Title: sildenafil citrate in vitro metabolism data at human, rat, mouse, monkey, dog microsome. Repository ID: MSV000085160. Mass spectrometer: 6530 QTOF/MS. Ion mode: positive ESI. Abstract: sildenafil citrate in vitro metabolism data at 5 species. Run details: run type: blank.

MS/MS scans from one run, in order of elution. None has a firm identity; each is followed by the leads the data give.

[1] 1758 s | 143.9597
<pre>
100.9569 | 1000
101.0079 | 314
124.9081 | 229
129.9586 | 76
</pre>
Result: Reads as inorganic or metal-containing ion. Confidence 0.65.

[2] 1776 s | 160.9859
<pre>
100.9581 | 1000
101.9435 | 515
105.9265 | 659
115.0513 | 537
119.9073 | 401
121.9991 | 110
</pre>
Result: Reads as inorganic or metal-containing ion. Confidence 0.65.

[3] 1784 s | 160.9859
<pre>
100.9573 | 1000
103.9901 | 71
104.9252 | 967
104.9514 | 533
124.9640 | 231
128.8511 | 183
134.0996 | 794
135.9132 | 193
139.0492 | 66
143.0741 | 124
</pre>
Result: Reads as inorganic or metal-containing ion. Confidence 0.65.

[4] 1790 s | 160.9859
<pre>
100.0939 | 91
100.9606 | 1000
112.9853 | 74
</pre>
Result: Reads as inorganic or metal-containing ion. A better scan would help confirm this. Confidence 0.71.

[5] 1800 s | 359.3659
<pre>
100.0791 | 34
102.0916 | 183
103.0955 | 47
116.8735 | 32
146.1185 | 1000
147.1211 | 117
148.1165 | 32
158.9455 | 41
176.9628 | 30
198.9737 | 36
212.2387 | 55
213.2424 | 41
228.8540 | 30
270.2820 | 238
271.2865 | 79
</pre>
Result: Formula: undetermined. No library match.

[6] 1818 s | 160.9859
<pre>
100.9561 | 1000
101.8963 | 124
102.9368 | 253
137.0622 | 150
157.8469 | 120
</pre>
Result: Reads as inorganic or metal-containing ion. Confidence 0.65.

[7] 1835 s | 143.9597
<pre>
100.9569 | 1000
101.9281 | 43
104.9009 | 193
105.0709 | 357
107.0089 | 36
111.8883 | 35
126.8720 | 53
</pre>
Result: Reads as inorganic or metal-containing ion. Confidence 0.65.

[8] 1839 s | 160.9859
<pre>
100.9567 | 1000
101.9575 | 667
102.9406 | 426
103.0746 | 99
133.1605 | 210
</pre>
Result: Reads as inorganic or metal-containing ion. Confidence 0.65.

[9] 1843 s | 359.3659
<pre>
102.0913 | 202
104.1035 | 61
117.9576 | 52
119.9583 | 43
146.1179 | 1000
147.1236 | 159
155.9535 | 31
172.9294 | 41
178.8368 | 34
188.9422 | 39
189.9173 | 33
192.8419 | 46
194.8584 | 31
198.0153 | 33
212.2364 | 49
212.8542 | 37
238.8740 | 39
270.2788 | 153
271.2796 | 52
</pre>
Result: Formula: undetermined. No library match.

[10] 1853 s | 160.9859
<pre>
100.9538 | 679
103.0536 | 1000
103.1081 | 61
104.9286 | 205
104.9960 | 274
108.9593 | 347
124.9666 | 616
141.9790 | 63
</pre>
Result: Reads as inorganic or metal-containing ion. Confidence 0.65.

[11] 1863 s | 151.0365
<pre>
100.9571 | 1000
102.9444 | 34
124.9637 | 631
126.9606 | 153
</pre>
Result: Reads as inorganic or metal-containing ion. Confidence 0.80.

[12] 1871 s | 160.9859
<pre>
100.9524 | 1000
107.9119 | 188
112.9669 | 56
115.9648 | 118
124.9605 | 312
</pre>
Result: Reads as inorganic or metal-containing ion. Confidence 0.65.

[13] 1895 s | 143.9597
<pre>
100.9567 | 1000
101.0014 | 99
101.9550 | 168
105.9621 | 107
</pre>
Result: Reads as inorganic or metal-containing ion. Confidence 0.65.

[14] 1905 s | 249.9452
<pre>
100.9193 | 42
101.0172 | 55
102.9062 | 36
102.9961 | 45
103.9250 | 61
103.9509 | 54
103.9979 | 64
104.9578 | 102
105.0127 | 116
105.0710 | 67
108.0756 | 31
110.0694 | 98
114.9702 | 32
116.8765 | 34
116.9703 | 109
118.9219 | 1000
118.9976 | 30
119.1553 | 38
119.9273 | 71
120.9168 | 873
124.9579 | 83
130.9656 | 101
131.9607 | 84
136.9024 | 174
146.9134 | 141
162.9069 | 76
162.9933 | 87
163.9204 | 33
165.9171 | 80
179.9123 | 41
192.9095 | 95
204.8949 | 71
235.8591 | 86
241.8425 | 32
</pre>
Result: Reads as inorganic or metal-containing ion. Confidence 0.65.

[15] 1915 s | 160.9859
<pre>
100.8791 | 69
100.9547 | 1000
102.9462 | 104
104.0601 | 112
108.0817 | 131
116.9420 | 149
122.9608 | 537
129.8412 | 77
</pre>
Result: Reads as inorganic or metal-containing ion. Confidence 0.65.

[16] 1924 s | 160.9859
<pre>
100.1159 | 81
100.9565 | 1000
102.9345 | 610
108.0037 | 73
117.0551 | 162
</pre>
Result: Reads as inorganic or metal-containing ion. Confidence 0.65.
